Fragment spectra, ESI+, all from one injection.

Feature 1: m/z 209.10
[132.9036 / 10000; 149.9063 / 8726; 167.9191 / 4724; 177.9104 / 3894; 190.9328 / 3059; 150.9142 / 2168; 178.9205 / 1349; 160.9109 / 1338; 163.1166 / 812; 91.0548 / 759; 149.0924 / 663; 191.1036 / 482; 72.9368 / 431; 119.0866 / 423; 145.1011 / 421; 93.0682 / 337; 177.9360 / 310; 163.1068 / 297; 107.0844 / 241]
Likely inorganic or metal-containing ion. Observed at 7.2 min.

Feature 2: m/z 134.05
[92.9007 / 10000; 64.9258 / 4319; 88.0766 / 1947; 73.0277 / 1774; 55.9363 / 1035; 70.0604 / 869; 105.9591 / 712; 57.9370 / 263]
Likely inorganic or metal-containing ion. This scan alone may not settle the call. Observed at 7.2 min.

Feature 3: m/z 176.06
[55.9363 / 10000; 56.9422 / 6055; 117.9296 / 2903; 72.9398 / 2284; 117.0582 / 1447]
Likely inorganic or metal-containing ion. This scan alone may not settle the call. Observed at 7.2 min.

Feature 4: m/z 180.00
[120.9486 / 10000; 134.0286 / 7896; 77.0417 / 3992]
Likely inorganic or metal-containing ion. This scan alone may not settle the call. Observed at 7.2 min.

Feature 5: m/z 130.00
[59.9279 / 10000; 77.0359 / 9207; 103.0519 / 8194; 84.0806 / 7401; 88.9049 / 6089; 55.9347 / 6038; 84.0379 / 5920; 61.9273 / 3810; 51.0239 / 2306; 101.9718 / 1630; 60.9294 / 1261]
Likely inorganic or metal-containing ion. This scan alone may not settle the call. Observed at 7.2 min.

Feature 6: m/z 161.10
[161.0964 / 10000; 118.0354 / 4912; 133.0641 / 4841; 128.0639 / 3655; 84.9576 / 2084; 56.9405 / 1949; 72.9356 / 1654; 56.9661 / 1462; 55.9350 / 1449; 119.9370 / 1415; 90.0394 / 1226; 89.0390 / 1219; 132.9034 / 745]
Likely inorganic or metal-containing ion. This scan alone may not settle the call. Observed at 7.2 min.

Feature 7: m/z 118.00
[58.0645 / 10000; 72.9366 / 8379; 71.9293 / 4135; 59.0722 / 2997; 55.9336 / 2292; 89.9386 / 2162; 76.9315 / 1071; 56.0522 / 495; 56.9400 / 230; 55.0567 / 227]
Likely inorganic or metal-containing ion. Observed at 7.2 min.

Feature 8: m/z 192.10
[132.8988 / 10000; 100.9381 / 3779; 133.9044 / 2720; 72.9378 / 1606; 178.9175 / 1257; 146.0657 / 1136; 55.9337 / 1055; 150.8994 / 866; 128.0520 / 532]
Likely inorganic or metal-containing ion. The spectrum may be mixed. Observed at 7.2 min.

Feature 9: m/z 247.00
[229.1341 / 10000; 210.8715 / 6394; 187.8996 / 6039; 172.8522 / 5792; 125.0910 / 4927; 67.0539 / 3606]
Likely inorganic or metal-containing ion. This scan alone may not settle the call. Observed at 7.2 min.

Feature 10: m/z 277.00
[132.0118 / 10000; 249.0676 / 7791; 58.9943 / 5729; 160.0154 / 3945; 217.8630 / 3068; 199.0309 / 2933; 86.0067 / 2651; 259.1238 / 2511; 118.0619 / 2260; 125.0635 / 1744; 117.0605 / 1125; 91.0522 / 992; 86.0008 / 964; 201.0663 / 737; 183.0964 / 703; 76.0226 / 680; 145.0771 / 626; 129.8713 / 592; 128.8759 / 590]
Likely inorganic or metal-containing ion. This scan alone may not settle the call. Observed at 7.2 min.

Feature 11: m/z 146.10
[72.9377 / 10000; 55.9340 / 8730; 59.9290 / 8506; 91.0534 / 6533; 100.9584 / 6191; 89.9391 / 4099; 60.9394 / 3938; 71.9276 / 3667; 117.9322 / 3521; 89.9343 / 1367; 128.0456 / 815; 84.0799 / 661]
Likely inorganic or metal-containing ion. Observed at 7.2 min.

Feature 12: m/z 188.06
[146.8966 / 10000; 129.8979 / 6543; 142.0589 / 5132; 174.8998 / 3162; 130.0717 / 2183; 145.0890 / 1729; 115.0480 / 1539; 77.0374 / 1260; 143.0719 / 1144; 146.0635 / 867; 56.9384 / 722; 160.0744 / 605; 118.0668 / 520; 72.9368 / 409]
Likely inorganic or metal-containing ion. Observed at 7.2 min.

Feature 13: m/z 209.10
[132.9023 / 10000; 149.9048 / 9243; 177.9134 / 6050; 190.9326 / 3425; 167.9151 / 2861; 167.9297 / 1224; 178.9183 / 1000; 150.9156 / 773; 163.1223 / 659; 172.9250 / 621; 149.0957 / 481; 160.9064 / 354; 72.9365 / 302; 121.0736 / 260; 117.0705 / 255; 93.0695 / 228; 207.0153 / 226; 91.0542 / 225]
Likely inorganic or metal-containing ion. The spectrum may be mixed. Observed at 7.2 min.

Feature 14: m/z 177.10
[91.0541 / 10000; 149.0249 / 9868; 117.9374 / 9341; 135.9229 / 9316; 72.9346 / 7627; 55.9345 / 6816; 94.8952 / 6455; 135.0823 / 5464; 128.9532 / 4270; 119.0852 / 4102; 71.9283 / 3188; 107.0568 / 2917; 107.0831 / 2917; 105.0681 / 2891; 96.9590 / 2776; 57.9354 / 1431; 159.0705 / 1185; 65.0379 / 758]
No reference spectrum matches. No formula scored well. Fragments with one fitting formula: 119.0852 C9H11+. Observed at 7.2 min.

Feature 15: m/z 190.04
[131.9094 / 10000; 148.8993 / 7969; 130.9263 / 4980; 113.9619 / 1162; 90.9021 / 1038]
Likely inorganic or metal-containing ion. This scan alone may not settle the call. Observed at 7.2 min.

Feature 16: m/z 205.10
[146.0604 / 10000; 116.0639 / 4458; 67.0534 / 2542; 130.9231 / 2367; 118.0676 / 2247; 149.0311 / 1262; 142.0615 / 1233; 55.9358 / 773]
Likely inorganic or metal-containing ion. This scan alone may not settle the call. Observed at 7.2 min.

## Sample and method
Organism: Mus musculus
Mass spectrometer: ABI Sciex 5600 TripleTOF
Treatment: none (chow diet)
Material: serum
Genotype: Ahr knockout (Ahr-/-)
Run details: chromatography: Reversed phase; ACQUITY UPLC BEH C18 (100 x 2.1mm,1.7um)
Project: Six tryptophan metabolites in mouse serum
